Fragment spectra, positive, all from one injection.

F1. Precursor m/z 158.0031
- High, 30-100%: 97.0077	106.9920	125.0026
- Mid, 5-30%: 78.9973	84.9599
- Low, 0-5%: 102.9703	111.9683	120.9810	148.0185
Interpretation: Reads as calcium adduct ion (CaC6H4N3+). Confidence 0.67. tR 46 s.

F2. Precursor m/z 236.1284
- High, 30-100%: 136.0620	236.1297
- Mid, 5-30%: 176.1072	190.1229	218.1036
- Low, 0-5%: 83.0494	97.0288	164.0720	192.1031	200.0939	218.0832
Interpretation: Ion formula C13H18NO3+; adduct and structure open. A better scan would help confirm this. tR 55 s.

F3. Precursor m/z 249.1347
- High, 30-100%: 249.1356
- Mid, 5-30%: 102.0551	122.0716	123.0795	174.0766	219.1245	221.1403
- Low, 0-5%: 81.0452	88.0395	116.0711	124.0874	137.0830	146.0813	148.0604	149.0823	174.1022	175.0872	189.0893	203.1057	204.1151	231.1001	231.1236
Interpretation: Ion formula probably C12H17N4O2+. Confidence 0.65. tR 55 s.
Fragment ions: 249.1356: C12H17N4O2+ precursor; 231.1236: C12H15N4O+ (H2O lost); 231.1001: C12H13N3O2+•; 219.1245: C11H15N4O+ (CH2O lost); 203.1057: C11H13N3O+•; 175.0872: C10H11N2O+ (C2H6N2O lost); 174.1022: C10H12N3+ (C2H5NO2 lost); 149.0823: C7H9N4+; 137.0830: C6H9N4+; 124.0874: C6H10N3+; 123.0795: C6H9N3+•; 122.0716: C6H8N3+; 116.0711: C5H10NO2+; 102.0551: C4H8NO2+; 88.0395: C3H6NO2+; 81.0452: C4H5N2+

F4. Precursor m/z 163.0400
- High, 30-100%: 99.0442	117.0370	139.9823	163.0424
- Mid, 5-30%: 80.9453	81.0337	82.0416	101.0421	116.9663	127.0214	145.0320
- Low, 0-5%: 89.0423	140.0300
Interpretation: Likely formula C6H10O3S ([M+H]+, ion C6H11O3S+). Confidence 0.83. tR 64 s.
Fragment ions: 163.0424: C6H11O3S+ precursor; 145.0320: C6H9O2S+ (H2O lost); 127.0214: C6H7OS+ (2 H2O lost); 117.0370: C5H9OS+ (CH2O2 lost); 101.0421: C5H9S+ (CH2O3 lost); 99.0442: C5H7O2+ (CH4OS lost); 81.0337: C5H5O+ (CH6O2S lost)

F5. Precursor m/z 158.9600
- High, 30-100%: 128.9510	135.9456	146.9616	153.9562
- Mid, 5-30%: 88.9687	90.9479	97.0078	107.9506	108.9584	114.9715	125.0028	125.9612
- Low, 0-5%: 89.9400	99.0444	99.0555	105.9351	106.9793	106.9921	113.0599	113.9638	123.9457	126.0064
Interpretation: Reads as inorganic or metal-containing ion. Confidence 0.80. tR 67 s.

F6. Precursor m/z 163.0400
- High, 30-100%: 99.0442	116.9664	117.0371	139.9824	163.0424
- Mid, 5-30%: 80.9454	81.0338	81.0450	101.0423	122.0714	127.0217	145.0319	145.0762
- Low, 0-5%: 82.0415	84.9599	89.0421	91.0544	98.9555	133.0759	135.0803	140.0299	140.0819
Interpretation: Likely formula C6H10O3S ([M+H]+, ion C6H11O3S+). Confidence 0.83. tR 74 s.
Fragment ions: 163.0424: C6H11O3S+ precursor; 145.0319: C6H9O2S+ (H2O lost); 127.0217: C6H7OS+ (2 H2O lost); 117.0371: C5H9OS+ (CH2O2 lost); 101.0423: C5H9S+ (CH2O3 lost); 99.0442: C5H7O2+ (CH4OS lost); 81.0338: C5H5O+ (CH6O2S lost)

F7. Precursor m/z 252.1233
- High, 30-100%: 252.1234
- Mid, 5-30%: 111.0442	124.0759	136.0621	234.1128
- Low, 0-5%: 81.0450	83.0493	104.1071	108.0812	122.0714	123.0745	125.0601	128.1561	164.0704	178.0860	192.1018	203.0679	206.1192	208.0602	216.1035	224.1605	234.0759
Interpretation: Likely formula C13H17NO4 ([M+H]+, ion C13H18NO4+). Confidence 0.76. tR 78 s.
Fragment ions: 252.1234: C13H18NO4+ precursor; 234.1128: C13H16NO3+ (H2O lost); 124.0759: C7H10NO+; 111.0442: C6H7O2+; 104.1071: C5H14NO+; 83.0493: C5H7O+

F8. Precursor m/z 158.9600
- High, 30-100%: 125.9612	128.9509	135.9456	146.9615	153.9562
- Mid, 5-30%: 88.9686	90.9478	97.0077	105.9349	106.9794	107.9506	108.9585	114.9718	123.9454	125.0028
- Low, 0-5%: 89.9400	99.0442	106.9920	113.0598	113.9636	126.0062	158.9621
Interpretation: Reads as inorganic or metal-containing ion. Confidence 0.80. tR 78 s.

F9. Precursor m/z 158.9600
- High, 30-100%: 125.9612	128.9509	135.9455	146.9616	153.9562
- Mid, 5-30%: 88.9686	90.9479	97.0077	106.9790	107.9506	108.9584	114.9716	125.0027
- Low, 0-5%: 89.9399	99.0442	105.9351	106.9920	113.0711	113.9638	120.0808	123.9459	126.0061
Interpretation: Reads as inorganic or metal-containing ion. Confidence 0.80. tR 83 s.

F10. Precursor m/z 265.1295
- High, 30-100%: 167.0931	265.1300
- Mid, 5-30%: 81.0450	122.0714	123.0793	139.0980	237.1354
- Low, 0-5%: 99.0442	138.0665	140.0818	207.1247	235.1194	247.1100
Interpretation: Ion formula C12H17N4O3+; adduct and structure open. A better scan would help confirm this. Confidence 0.94. tR 86 s.
Fragment ions: 265.1300: C12H17N4O3+ precursor; 237.1354: C11H17N4O2+ (CO lost); 235.1194: C11H15N4O2+ (CH2O lost); 167.0931: C7H11N4O+ (C5H6O2 lost); 139.0980: C6H11N4+; 123.0793: C6H9N3+•; 122.0714: C6H8N3+; 99.0442: C5H7O2+; 81.0450: C4H5N2+

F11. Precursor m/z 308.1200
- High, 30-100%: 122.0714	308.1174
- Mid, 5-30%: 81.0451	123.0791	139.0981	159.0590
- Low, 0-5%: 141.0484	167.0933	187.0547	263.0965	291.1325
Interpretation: Small ions: 122.0714 C6H8N3+, 81.0451 C4H5N2+. tR 88 s.

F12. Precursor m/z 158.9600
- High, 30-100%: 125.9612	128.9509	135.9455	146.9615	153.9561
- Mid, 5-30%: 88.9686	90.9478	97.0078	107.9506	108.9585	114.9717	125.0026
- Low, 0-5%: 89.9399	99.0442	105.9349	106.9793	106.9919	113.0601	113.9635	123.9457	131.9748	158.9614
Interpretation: Reads as inorganic or metal-containing ion. Confidence 0.80. tR 89 s.

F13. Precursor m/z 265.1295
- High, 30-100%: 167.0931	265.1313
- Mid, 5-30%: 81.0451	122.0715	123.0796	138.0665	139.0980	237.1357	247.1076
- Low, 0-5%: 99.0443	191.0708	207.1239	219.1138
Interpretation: Ion formula C12H17N4O3+; adduct and structure open. A better scan would help confirm this. Confidence 0.91. tR 91 s.
Fragment ions: 265.1313: C12H17N4O3+ precursor; 237.1357: C11H17N4O2+ (CO lost); 167.0931: C7H11N4O+ (C5H6O2 lost); 139.0980: C6H11N4+; 138.0665: C6H8N3O+; 122.0715: C6H8N3+; 99.0443: C5H7O2+; 81.0451: C4H5N2+

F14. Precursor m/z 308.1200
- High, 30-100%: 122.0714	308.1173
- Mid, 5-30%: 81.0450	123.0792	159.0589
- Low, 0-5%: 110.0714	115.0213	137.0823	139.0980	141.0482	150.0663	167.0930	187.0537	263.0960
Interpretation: Small ions: 122.0714 C6H8N3+, 81.0450 C4H5N2+. tR 93 s.

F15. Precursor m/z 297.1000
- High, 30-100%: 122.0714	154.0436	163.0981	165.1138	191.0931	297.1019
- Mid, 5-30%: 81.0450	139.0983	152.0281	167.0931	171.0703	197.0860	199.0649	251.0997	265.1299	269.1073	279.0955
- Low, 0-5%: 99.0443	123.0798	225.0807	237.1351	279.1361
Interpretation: Likely formula C12H16N4O3S ([M+H]+, ion C12H17N4O3S+). Confidence 0.74. tR 93 s.
Fragment ions: 297.1019: C12H17N4O3S+ precursor; 269.1073: C11H17N4O2S+ (CO lost); 265.1299: C12H17N4O3+ (S lost); 237.1351: C11H17N4O2+ (COS lost); 225.0807: C9H13N4OS+ (C3H4O2 lost); 199.0649: C7H11N4OS+ (C5H6O2 lost); 197.0860: C8H13N4S+; 191.0931: C9H11N4O+; 171.0703: C6H11N4S+; 167.0931: C7H11N4O+; 165.1138: C8H13N4+; 163.0981: C8H11N4+; 154.0436: C6H8N3S+; 152.0281: C6H6N3S+; 139.0983: C6H11N4+; 123.0798: C8H11O+; 122.0714: C6H8N3+; 81.0450: C4H5N2+

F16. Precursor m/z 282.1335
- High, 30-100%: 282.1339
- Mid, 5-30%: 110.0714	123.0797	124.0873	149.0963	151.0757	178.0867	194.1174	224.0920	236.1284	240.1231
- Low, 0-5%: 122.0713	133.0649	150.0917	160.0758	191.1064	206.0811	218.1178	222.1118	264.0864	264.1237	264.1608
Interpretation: Ion formula probably C14H20NO5+. Confidence 0.59. tR 94 s.
Fragment ions: 282.1339: C14H20NO5+ precursor; 264.1237: C14H18NO4+ (H2O lost); 240.1231: C12H18NO4+ (C2H2O lost); 236.1284: C13H18NO3+ (CH2O2 lost); 224.0920: C11H14NO4+ (C3H6O lost); 222.1118: C12H16NO3+ (C2H4O2 lost); 218.1178: C13H16NO2+ (CH2O2 + H2O lost); 206.0811: C11H12NO3+ (C3H8O2 lost); 194.1174: C11H16NO2+ (C3H4O3 lost); 191.1064: C12H15O2+ (C2H5NO3 lost); 178.0867: C10H12NO2+; 160.0758: C10H10NO+; 151.0757: C9H11O2+; 150.0917: C9H12NO+; 149.0963: C10H13O+; 133.0649: C9H9O+; 123.0797: C8H11O+

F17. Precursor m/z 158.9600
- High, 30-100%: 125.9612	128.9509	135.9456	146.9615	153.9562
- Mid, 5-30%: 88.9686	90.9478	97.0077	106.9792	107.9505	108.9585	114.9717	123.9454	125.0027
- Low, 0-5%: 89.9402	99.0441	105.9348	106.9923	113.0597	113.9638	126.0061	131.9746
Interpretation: Reads as inorganic or metal-containing ion. Confidence 0.80. tR 95 s.

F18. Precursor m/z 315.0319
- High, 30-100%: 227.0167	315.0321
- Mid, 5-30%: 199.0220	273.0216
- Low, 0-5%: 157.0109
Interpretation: Candidate ion formulas, none certain: C16H11O5S+ (score 0.60, explains 83%). The first would be C16H10O5S as [M+H]+. Under C16H11O5S+: fragments: 273.0216 C14H9O4S+, 227.0167 C13H7O2S+, 199.0220 C12H7OS+. Losses from the precursor: C2H2O to 273.0216. tR 97 s.

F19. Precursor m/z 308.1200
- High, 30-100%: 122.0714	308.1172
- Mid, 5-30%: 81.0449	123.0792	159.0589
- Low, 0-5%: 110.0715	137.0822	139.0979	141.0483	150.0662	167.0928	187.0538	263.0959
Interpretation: Small ions: 122.0714 C6H8N3+, 81.0449 C4H5N2+. tR 98 s.

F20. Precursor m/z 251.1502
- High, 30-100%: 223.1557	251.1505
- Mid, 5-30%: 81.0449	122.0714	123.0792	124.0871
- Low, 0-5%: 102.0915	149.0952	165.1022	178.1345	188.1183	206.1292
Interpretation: Likely formula C12H18N4O2 ([M+H]+, ion C12H19N4O2+). Class: Diazines. Confidence 0.74. tR 99 s.
Fragment ions: 251.1505: C12H19N4O2+ precursor; 223.1557: C11H19N4O+ (CO lost); 206.1292: C11H16N3O+ (CH3NO lost); 124.0871: C6H10N3+; 123.0792: C6H9N3+•; 122.0714: C6H8N3+; 102.0915: C5H12NO+; 81.0449: C4H5N2+
Structure candidates for C12H18N4O2 [M+H]+, most likely first: CC(=CCCO)N(C=O)Cc1cnc(C)nc1N (0.19); CCC(=O)C(C)N(C=O)Cc1cnc(C)nc1N (in silico) (0.09); other (0.72)

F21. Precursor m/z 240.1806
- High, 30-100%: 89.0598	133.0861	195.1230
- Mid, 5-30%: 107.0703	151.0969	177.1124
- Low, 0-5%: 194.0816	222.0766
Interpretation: Likely 3,6,9,12-Tetraoxatetradecan-1-ol, CCOCCOCCOCCOCCO (C10H22O5, [M+NH4]+). Class: Organooxygen compounds. Confidence 0.73. tR 103 s.
Fragment ions: 195.1230: C8H19O5+ (C2H7N lost); 177.1124: C8H17O4+ (C2H9NO lost); 151.0969: C6H15O4+ (C4H11NO lost); 107.0703: C4H11O3+; 89.0598: C4H9O2+
Structure candidates for C10H22O5 [M+NH4]+, most likely first: 3,6,9,12-Tetraoxatetradecan-1-ol, CCOCCOCCOCCOCCO (0.73); other (0.27)

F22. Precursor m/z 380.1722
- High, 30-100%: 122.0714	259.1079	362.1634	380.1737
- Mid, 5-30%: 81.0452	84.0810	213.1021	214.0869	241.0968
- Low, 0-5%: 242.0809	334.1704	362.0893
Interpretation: Candidate ion formulas, none certain: C20H22N5O3+ (score 0.74, explains 88%); C19H27ClN3O3+ (score 0.08, explains 88%). The first would be C20H21N5O3 as [M+H]+. Under C20H22N5O3+: peaks explained: 362.1634 C20H20N5O2+, 259.1079 C14H15N2O3+, 241.0968 C14H13N2O2+, 214.0869 C13H12NO2+, 213.1021 C13H13N2O+, 122.0714 C6H8N3+, 84.0810 C5H10N+, 81.0452 C4H5N2+. tR 103 s.

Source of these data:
Species: Pseudo-nitzschia galaxiae
MS platform: Q-Exactive
Sample: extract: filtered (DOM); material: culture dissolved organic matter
Study: Pseudonitzschia Metabolomes
Keywords: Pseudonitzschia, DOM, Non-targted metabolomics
